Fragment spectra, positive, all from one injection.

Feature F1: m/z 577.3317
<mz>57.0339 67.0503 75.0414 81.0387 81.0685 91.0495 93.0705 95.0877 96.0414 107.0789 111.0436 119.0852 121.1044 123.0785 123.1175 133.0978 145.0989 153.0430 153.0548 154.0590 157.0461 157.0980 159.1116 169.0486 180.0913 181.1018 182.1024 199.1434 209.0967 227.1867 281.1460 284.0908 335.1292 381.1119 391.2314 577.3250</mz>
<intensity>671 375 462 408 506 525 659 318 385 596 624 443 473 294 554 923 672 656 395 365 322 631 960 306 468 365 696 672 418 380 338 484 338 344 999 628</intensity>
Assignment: Fragments with one fitting formula: 123.1175 C9H15+, 119.0852 C9H11+, 93.0705 C7H9+, 57.0339 C3H5O+. Elutes at 1.8 min.

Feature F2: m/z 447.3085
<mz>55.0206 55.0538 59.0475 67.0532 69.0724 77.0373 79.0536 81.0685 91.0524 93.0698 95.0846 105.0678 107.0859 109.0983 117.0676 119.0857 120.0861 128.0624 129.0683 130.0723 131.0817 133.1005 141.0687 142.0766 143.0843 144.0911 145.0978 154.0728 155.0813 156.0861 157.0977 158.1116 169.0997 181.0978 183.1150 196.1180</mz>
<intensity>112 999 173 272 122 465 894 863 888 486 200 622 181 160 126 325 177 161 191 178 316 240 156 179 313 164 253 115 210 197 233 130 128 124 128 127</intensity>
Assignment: Likely formula C27H42O5 ([M+H]+, ion C27H43O5+). Likely class: Steroids and steroid derivatives. Confidence 0.87. Elutes at 1.8 min.
Annotated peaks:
- 183.1150 = C14H15+
- 169.0997 = C13H13+
- 143.0843 = C11H11+
- 141.0687 = C11H9+
- 133.1005 = C10H13+
- 129.0683 = C10H9+
- 119.0857 = C9H11+
- 107.0859 = C8H11+
- 95.0846 = C7H11+
- 93.0698 = C7H9+
- 91.0524 = C7H7+
- 81.0685 = C6H9+
- 79.0536 = C6H7+
- 77.0373 = C6H5+
- 67.0532 = C5H7+
- 59.0475 = C3H7O+
- 55.0538 = C4H7+

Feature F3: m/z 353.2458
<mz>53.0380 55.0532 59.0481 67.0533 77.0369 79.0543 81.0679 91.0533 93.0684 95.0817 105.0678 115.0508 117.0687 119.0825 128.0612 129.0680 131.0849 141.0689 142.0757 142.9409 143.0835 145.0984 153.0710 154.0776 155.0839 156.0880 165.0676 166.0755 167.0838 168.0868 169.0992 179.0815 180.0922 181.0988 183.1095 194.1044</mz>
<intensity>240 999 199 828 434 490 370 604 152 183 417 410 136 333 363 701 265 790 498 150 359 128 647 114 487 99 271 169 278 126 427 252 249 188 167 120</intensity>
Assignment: Tentative composition C24H33O2+. Confidence 0.88. Elutes at 1.8 min.
Possible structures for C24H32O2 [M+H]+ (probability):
- CC(C=CC1CC1(C)c1ccc2c(c1)C(C)(C)CCC2(C)C)=CC(=O)O (0.23)
- CCOC(=O)C=C(C)C=CC1=C(C#CC2=C(C)CCCC2(C)C)CCC1 (0.05)
- COC(=O)C1CCC2CCC3C(=C2C1)C=CC1=C2CCCCC2CCC13 (0.04)
- other (0.68)
Annotated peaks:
- 181.0988 = C14H13+
- 169.0992 = C13H13+
- 167.0838 = C13H11+
- 165.0676 = C13H9+
- 155.0839 = C12H11+
- 143.0835 = C11H11+
- 141.0689 = C11H9+
- 131.0849 = C10H11+
- 129.0680 = C10H9+
- 117.0687 = C9H9+
- 93.0684 = C7H9+
- 91.0533 = C7H7+
- 79.0543 = C6H7+
- 77.0369 = C6H5+
- 67.0533 = C5H7+
- 59.0481 = C3H7O+
- 55.0532 = C4H7+
- 53.0380 = C4H5+

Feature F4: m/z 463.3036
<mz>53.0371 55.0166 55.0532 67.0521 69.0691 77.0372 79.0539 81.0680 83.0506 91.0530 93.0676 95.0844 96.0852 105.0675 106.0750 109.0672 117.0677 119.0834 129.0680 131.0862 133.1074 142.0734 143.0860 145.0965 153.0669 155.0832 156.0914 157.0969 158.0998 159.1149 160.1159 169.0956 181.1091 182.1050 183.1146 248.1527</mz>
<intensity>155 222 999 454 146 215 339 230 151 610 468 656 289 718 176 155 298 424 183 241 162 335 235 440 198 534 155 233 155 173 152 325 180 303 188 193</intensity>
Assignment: Tentative composition C27H43O6+. Some main peaks are unassigned, so the spectrum may be mixed. Elutes at 1.8 min.

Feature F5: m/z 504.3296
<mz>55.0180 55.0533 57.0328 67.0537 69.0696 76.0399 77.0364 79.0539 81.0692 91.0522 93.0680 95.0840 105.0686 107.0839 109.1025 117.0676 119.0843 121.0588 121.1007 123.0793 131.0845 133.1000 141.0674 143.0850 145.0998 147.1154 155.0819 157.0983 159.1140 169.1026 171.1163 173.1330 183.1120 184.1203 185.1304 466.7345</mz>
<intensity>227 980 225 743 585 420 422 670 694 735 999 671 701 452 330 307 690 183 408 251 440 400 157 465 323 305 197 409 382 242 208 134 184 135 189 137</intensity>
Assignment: Likely formula C29H45NO6 ([M+H]+, ion C29H46NO6+). Confidence 0.77. Elutes at 1.9 min.
Annotated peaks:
- 185.1304 = C14H17+
- 173.1330 = C13H17+
- 171.1163 = C13H15+
- 147.1154 = C11H15+
- 145.0998 = C11H13+
- 143.0850 = C11H11+
- 133.1000 = C10H13+
- 131.0845 = C10H11+
- 123.0793 = C8H11O+
- 121.1007 = C9H13+
- 119.0843 = C9H11+
- 109.1025 = C8H13+
- 107.0839 = C8H11+
- 105.0686 = C8H9+
- 95.0840 = C7H11+
- 93.0680 = C7H9+
- 81.0692 = C6H9+
- 79.0539 = C6H7+
- 76.0399 = C2H6NO2+
- 69.0696 = C5H9+
- 67.0537 = C5H7+
- 57.0328 = C3H5O+
- 55.0533 = C4H7+
- 55.0180 = C3H3O+

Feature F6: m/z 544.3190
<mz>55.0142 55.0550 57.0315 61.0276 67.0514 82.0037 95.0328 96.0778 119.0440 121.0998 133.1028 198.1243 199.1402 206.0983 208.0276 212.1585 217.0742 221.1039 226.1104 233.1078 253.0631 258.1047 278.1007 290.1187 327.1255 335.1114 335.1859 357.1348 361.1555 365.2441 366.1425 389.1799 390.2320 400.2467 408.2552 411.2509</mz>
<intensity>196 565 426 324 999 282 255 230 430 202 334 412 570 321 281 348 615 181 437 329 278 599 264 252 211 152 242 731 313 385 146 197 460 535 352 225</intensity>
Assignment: Fragments with one fitting formula: 61.0276 C2H5O2+, 55.0550 C4H7+. Elutes at 1.9 min.

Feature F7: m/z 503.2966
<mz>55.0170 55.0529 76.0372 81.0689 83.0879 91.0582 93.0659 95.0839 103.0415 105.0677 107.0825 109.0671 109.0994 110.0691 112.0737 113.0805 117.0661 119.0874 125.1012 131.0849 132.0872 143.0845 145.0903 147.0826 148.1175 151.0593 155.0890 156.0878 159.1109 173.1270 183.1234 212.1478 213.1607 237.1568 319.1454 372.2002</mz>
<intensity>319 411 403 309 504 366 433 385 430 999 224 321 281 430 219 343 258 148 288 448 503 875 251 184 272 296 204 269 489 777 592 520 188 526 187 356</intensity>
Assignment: Tentative composition C29H43O7+. Another ion of the same compound would help confirm this. Some main peaks are unassigned, so the spectrum may be mixed. Elutes at 1.9 min.

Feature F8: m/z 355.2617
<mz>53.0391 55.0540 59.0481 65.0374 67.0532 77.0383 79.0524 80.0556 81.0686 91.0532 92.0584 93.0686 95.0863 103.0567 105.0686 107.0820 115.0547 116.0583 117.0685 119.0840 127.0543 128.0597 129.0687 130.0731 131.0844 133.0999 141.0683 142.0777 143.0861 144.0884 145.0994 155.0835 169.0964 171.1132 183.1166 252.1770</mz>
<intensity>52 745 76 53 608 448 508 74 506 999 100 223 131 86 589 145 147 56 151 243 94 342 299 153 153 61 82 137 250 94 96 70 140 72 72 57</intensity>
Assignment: Tentative composition C24H35O2+. Another ion of the same compound would help confirm this. Confidence 0.80. Elutes at 1.9 min.
Annotated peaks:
- 183.1166 = C14H15+
- 155.0835 = C12H11+
- 145.0994 = C11H13+
- 143.0861 = C11H11+
- 141.0683 = C11H9+
- 133.0999 = C10H13+
- 131.0844 = C10H11+
- 129.0687 = C10H9+
- 127.0543 = C10H7+
- 119.0840 = C9H11+
- 117.0685 = C9H9+
- 115.0547 = C9H7+
- 105.0686 = C8H9+
- 95.0863 = C7H11+
- 93.0686 = C7H9+
- 91.0532 = C7H7+
- 81.0686 = C6H9+
- 79.0524 = C6H7+
- 77.0383 = C6H5+
- 67.0532 = C5H7+
- 65.0374 = C5H5+
- 59.0481 = C3H7O+
- 55.0540 = C4H7+
- 53.0391 = C4H5+

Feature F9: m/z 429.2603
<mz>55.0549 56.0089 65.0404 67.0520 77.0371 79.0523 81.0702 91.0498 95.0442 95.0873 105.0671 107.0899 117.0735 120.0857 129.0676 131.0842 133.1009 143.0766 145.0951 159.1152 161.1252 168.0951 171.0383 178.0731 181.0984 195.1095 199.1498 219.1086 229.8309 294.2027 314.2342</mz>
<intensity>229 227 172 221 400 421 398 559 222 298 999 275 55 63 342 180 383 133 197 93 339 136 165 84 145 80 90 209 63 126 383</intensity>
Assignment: Tentative composition C24H38NaO5+. This scan alone may not settle the call. Confidence 0.87. Elutes at 1.9 min.
Possible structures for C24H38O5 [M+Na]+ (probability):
- 3-Dehydrocholic acid, CC(CCC(=O)O)C1CCC2C3C(O)CC4CC(=O)CCC4(C)C3CC(O)C12C (0.04)
- Alfaprostol, COC(=O)CCCC=CCC1C(O)CC(O)C1C#CC(O)CCC1CCCCC1 (0.03)
- C=C(C)C(=O)OCCCCCCC=COC=CCCCCCCOC(=O)C(=C)C (0.03)
- other (0.90)
Annotated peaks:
- 133.1009 = C10H13+
- 81.0702 = C6H9+
- 55.0549 = C4H7+

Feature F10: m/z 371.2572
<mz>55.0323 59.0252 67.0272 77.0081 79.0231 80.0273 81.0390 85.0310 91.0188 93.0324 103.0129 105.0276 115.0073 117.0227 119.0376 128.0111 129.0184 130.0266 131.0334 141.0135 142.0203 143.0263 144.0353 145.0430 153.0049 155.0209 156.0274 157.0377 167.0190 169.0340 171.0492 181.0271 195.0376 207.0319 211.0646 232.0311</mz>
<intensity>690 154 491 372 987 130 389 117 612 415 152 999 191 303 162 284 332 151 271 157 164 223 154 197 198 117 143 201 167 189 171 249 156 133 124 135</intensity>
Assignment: Tentative composition C24H35O3+. This scan alone may not settle the call. Some main peaks are unassigned, so the spectrum may be mixed. Elutes at 1.9 min.

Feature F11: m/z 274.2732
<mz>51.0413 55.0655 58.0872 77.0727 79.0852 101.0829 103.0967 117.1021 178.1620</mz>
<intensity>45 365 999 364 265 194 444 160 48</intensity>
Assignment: Tentative composition C16H36NO2+. Some main peaks are unassigned, so the spectrum may be mixed. Elutes at 2.0 min.

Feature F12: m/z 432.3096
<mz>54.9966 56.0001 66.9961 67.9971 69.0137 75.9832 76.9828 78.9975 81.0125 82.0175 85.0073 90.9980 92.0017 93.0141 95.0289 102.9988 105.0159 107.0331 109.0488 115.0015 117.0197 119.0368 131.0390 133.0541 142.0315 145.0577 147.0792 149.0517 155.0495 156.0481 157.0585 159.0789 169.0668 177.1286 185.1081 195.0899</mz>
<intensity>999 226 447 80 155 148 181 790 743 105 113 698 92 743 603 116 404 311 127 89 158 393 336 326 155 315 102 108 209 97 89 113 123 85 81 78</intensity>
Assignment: Ion formula C26H42NO4+; adduct and structure open. This scan alone may not settle the call. Some main peaks are unassigned, so the spectrum may be mixed. Elutes at 2.0 min.

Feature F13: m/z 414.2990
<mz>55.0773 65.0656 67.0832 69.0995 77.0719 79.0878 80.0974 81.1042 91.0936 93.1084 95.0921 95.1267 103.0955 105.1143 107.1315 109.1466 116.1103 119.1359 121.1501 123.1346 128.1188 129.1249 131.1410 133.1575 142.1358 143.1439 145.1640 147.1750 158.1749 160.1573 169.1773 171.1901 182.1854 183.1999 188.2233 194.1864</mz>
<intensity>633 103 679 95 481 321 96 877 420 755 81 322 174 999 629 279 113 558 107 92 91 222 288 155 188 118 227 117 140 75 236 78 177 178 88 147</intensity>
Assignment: Ion formula C26H40NO3+; adduct and structure open. This scan alone may not settle the call. Some main peaks are unassigned, so the spectrum may be mixed. Elutes at 2.0 min.

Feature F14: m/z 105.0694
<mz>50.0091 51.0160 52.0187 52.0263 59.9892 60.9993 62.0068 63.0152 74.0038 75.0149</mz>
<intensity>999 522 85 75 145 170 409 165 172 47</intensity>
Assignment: Ion formula C8H9+; adduct and structure open. Some main peaks are unassigned, so the spectrum may be mixed. Elutes at 2.0 min.

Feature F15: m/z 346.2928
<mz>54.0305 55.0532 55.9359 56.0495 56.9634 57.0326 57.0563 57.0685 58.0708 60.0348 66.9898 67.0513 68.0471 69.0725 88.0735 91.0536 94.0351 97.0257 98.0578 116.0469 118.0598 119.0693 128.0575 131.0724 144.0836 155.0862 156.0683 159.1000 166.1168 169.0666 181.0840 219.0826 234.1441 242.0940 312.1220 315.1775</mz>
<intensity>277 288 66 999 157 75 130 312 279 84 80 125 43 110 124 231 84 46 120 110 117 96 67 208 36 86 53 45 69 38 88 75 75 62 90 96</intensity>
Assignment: Candidate ion formulas, none certain: C19H40NO4+ (55% of fragment height). Fragments with one fitting formula: 119.0693 C5H11O3+, 57.0685 C4H9+, 57.0326 C3H5O+, 56.0495 C3H6N+, 55.0532 C4H7+. Elutes at 2.1 min.

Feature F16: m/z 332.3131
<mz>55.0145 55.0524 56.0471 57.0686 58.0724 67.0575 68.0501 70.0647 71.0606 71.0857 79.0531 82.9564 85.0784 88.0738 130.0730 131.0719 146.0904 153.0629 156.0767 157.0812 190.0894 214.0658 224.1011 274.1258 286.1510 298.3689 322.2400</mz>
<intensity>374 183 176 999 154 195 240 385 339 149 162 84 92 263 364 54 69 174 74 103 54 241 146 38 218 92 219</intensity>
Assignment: Tentative composition C19H42NO3+. Elutes at 2.1 min.

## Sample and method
Organism or sample type: Antarctic bacteria
Instrument: Agilent QTOF
Medium: CGA
Title: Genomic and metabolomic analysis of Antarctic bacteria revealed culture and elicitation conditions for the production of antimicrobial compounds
Tags: Metabolome, Antarctic, Bacteria
MassIVE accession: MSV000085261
